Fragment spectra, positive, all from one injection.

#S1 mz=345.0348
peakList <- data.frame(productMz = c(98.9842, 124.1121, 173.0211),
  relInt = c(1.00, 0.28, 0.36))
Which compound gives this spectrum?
Tentative composition C6H19O12P2+. Another ion of the same compound would help confirm this. Estimated probability 0.57. RT = 4.8 min.
Peaks: m/z 98.9842 H4O4P+; m/z 173.0211 C3H10O6P+

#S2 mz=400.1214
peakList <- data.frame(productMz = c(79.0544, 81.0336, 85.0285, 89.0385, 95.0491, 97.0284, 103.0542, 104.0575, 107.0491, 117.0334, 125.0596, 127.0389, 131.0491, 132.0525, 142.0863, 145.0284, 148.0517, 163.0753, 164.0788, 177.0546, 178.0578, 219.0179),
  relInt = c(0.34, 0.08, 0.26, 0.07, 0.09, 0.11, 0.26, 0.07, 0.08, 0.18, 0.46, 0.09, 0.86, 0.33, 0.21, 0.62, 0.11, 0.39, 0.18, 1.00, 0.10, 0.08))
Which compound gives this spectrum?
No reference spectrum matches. No confident formula. Low-mass fragments fit 142.0863 C7H12NO2+, 127.0389 C6H7O3+, 125.0596 C7H9O2+, 107.0491 C7H7O+, 103.0542 C8H7+, 97.0284 C5H5O2+, 95.0491 C6H7O+, 89.0385 C7H5+, 85.0285 C4H5O2+, 81.0336 C5H5O+, 79.0544 C6H7+. RT = 8.0 min

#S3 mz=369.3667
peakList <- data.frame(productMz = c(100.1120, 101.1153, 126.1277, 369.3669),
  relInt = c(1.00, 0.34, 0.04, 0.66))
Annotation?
Tentative composition C22H46N3O+. What was isolated is the M+1 isotope of that ion. Estimated probability 0.62. RT = 8.3 min

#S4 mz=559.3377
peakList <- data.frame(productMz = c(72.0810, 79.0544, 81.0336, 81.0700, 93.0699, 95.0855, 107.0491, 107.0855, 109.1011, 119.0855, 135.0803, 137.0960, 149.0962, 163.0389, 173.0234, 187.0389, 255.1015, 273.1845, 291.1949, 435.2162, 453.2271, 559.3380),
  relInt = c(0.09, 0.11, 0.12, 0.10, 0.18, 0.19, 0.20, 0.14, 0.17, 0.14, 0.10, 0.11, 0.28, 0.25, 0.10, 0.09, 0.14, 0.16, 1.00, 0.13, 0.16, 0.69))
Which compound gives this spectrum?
Tentative composition C31H47N2O7+. Estimated probability 0.63. RT = 9.0 min.
Peaks: m/z 72.0810 C4H10N+; m/z 79.0544 C6H7+; m/z 81.0336 C5H5O+; m/z 81.0700 C6H9+; m/z 93.0699 C7H9+; m/z 95.0855 C7H11+; m/z 107.0491 C7H7O+; m/z 107.0855 C8H11+; m/z 109.1011 C8H13+; m/z 119.0855 C9H11+; m/z 135.0803 C9H11O+; m/z 137.0960 C9H13O+; m/z 149.0962 C10H13O+; m/z 163.0389 C9H7O3+; m/z 187.0389 C11H7O3+; m/z 255.1015 C16H15O3+; m/z 273.1845 C18H25O2+; m/z 291.1949 C18H27O3+; m/z 559.3380 C31H47N2O7+ (precursor)

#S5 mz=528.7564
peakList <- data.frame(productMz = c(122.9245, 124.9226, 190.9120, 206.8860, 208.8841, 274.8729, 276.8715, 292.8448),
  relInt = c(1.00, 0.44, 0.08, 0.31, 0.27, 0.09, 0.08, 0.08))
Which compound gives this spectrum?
Likely inorganic or metal-containing ion. Estimated probability 0.80. RT = 1.0 min

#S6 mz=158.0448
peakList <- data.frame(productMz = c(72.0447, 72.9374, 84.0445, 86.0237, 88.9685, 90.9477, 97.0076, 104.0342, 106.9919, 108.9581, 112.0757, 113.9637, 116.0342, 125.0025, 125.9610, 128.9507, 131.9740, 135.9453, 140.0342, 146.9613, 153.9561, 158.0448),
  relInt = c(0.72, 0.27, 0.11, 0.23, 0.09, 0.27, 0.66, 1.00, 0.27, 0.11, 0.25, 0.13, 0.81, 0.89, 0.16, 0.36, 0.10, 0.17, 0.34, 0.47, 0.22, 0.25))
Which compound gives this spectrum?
Ion formula C6H8NO4+; adduct and structure open. Some main peaks are unassigned, so the spectrum may be mixed. RT = 3.0 min

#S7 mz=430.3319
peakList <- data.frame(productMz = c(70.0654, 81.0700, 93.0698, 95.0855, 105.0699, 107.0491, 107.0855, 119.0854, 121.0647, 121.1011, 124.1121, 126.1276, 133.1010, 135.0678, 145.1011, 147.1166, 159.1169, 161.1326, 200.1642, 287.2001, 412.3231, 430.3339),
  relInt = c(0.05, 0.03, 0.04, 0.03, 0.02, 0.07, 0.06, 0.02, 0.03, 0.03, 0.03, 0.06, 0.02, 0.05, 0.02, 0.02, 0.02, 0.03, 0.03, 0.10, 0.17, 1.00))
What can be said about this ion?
Likely formula C27H43NO3 ([M+H]+, ion C27H44NO3+). Class: Steroids and steroid derivatives. Estimated probability 0.91. RT = 9.2 min.
Peaks: m/z 70.0654 C4H8N+; m/z 81.0700 C6H9+; m/z 93.0698 C7H9+; m/z 95.0855 C7H11+; m/z 105.0699 C8H9+; m/z 107.0491 C7H7O+; m/z 107.0855 C8H11+; m/z 119.0854 C9H11+; m/z 121.0647 C8H9O+; m/z 121.1011 C9H13+; m/z 124.1121 C8H14N+; m/z 126.1276 C8H16N+; m/z 133.1010 C10H13+; m/z 135.0678 C8H9NO+•; m/z 145.1011 C11H13+; m/z 147.1166 C11H15+; m/z 159.1169 C12H15+; m/z 161.1326 C12H17+; m/z 200.1642 C11H22NO2+; m/z 287.2001 C19H27O2+; m/z 430.3339 C27H44NO3+ (precursor)
Candidates for C27H43NO3 [M+H]+, with the chance of each: 0.07 CC1CCC2(NC1)OC1CC3C4CC=C5CC(O)CCC5(C)C4(O)CCC3(C)C1C2C; 0.06 CC1CCC2(NC1)OC1C(O)C3C4CCC5CCC=C(O)C5(C)C4CCC3(C)C1C2C; 0.04 CC1CCC2(NC1)OC1CC3C4CC(=O)C5CC(O)CCC5(C)C4CCC3(C)C1C2C (in silico); 0.03 CC1CCC2(NC1)OC1CC3C4CCC5CC(=O)C(O)CC5(C)C4CCC3(C)C1C2C (in silico); 0.80 other

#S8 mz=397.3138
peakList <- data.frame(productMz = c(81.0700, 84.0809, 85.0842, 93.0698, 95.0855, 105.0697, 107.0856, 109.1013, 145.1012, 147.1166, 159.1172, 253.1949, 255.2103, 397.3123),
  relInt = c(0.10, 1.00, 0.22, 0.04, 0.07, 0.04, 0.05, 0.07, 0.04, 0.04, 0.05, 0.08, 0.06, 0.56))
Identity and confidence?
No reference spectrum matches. No confident formula. Low-mass fragments fit 159.1172 C12H15+, 109.1013 C8H13+, 107.0856 C8H11+, 95.0855 C7H11+, 84.0809 C5H10N+, 81.0700 C6H9+. Often a marker: 84.0809 (lysine or pipecolate immonium); isomers are possible. RT = 9.1 min

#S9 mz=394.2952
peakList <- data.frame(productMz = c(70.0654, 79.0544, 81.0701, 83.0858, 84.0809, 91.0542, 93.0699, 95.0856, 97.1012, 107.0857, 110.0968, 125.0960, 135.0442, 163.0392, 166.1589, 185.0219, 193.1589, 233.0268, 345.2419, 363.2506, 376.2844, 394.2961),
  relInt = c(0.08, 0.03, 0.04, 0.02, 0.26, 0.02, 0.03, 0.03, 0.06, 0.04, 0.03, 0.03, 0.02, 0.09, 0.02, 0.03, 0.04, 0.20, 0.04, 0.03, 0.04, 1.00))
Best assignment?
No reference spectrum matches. No confident formula. Precursor loses H2O to 376.2844. Low-mass fragments fit 166.1589 C11H20N+, 125.0960 C8H13O+, 110.0968 C7H12N+, 107.0857 C8H11+, 97.1012 C7H13+, 95.0856 C7H11+, 93.0699 C7H9+, 91.0542 C7H7+, 84.0809 C5H10N+, 83.0858 C6H11+, 81.0701 C6H9+, 79.0544 C6H7+, 70.0654 C4H8N+. Often a marker: 84.0809 (lysine or pipecolate immonium), 70.0654 (proline immonium); isomers are possible. RT = 9.1 min

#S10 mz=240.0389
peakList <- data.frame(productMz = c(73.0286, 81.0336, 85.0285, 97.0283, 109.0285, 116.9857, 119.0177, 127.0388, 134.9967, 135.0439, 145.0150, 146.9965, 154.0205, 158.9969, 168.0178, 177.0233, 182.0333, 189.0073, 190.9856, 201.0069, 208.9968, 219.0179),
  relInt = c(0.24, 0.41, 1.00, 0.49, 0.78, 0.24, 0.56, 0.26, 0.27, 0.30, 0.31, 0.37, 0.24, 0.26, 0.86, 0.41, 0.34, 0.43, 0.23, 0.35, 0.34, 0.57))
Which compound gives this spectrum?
Likely calcium adduct ion: CaC6H13N2O4Na+. Estimated probability 0.69. RT = 2.3 min

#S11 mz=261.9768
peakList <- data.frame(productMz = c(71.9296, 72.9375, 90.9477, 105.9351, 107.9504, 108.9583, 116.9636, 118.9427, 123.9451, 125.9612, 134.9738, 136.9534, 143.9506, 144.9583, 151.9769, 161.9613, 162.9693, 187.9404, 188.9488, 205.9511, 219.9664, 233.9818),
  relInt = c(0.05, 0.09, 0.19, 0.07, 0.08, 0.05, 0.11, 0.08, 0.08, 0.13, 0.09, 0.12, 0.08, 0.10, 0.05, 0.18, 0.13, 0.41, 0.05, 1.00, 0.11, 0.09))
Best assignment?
Likely inorganic or metal-containing ion. Estimated probability 0.80. RT = 6.9 min

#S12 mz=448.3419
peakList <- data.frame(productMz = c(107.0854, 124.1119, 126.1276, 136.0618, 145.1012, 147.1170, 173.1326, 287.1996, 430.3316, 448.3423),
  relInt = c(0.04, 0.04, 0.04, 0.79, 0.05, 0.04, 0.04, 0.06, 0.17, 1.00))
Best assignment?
Tentative composition C27H46NO4+. RT = 8.8 min

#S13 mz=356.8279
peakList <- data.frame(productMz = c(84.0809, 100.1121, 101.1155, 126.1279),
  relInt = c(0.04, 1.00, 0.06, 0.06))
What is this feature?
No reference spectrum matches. No confident formula. Low-mass fragments fit 126.1279 C8H16N+, 100.1121 C6H14N+. RT = 8.2 min

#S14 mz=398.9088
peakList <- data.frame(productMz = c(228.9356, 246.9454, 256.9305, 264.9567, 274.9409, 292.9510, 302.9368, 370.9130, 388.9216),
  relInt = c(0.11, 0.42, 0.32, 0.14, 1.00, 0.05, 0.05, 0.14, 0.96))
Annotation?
Likely inorganic or metal-containing ion. Estimated probability 0.80. RT = 0.9 min

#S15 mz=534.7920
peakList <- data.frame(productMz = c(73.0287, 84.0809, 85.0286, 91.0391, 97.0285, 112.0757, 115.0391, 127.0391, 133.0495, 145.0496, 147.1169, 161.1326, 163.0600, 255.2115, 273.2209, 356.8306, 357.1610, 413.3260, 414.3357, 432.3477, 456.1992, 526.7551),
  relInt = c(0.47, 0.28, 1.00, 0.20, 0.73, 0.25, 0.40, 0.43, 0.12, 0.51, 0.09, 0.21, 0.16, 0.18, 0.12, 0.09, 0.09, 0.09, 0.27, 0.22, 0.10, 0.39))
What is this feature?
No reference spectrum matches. No confident formula. Low-mass fragments fit 161.1326 C12H17+, 147.1169 C11H15+, 145.0496 C6H9O4+, 127.0391 C6H7O3+, 115.0391 C5H7O3+, 112.0757 C6H10NO+, 97.0285 C5H5O2+, 91.0391 C3H7O3+, 85.0286 C4H5O2+, 84.0809 C5H10N+, 73.0287 C3H5O2+. Often a marker: 84.0809 (lysine or pipecolate immonium); isomers are possible. RT = 8.2 min

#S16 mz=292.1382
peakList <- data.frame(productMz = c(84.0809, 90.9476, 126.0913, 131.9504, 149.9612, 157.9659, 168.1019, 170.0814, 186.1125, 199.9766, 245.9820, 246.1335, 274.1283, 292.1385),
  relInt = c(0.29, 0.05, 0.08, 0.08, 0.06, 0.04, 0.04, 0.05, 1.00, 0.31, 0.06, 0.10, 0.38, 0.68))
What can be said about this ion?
Tentative composition C12H22NO7+. Estimated probability 0.80. RT = 1.7 min.
Peaks: m/z 84.0809 C5H10N+; m/z 126.0913 C7H12NO+; m/z 168.1019 C9H14NO2+; m/z 170.0814 C8H12NO3+; m/z 186.1125 C9H16NO3+; m/z 246.1335 C11H20NO5+ loss of CH2O2; m/z 274.1283 C12H20NO6+ loss of H2O; m/z 292.1385 C12H22NO7+ (precursor)

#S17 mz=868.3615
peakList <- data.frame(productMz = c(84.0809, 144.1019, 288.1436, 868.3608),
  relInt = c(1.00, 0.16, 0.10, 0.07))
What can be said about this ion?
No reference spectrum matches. No confident formula. Low-mass fragments fit 144.1019 C7H14NO2+, 84.0809 C5H10N+. Often a marker: 84.0809 (lysine or pipecolate immonium); isomers are possible. RT = 8.0 min

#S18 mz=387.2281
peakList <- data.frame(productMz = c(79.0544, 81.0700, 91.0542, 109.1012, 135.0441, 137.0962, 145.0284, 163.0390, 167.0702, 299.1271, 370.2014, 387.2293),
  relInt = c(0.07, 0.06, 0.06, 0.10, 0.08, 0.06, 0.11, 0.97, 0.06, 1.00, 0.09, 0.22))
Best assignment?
Tentative composition C22H31N2O4+. Estimated probability 0.55. RT = 9.0 min.
Peaks: m/z 79.0544 C6H7+; m/z 81.0700 C6H9+; m/z 91.0542 C7H7+; m/z 109.1012 C8H13+; m/z 135.0441 C8H7O2+; m/z 137.0962 C9H13O+; m/z 145.0284 C9H5O2+; m/z 163.0390 C9H7O3+; m/z 167.0702 C9H11O3+; m/z 299.1271 C18H19O4+ loss of C4H12N2; m/z 370.2014 C22H28NO4+ loss of NH3; m/z 387.2293 C22H31N2O4+ (precursor)

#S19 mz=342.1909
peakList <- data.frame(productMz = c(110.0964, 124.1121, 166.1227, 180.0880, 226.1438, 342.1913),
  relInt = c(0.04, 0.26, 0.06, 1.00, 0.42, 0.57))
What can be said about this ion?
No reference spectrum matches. No confident formula. Low-mass fragments fit 166.1227 C10H16NO+, 124.1121 C8H14N+. RT = 1.3 min

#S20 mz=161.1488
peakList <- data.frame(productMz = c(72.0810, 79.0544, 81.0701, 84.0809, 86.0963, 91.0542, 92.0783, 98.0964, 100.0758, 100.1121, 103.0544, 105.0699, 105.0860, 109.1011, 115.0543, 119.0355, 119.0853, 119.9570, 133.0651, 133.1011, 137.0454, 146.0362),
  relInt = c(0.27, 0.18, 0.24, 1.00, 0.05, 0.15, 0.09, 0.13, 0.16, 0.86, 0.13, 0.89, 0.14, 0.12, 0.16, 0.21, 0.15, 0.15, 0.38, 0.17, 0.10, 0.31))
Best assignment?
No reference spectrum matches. No confident formula. Precursor loses C4H8 to 105.0860. RT = 8.1 min

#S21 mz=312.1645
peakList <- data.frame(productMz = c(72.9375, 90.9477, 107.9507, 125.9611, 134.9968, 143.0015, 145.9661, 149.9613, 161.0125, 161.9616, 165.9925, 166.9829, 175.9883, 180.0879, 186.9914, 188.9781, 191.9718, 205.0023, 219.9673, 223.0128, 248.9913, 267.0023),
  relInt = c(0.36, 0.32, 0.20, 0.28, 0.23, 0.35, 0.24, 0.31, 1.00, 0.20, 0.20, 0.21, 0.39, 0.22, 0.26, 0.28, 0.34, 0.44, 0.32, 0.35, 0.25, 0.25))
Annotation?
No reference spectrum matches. No confident formula. RT = 5.7 min

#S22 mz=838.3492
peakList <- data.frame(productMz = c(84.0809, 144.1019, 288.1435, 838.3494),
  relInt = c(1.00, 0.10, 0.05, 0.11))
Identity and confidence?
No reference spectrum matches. No confident formula. Low-mass fragments fit 144.1019 C7H14NO2+, 84.0809 C5H10N+. Often a marker: 84.0809 (lysine or pipecolate immonium); isomers are possible. RT = 7.9 min

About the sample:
Organism: Solanum lycopersicum
Mass spectrometer: Q Exactive
Preparation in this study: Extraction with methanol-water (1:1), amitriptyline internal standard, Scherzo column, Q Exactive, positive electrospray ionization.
Extract: methanol-water (1:1)
Method: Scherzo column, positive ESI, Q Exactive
Material: Roots
Data set: Tomato Endophyte Positive Mode
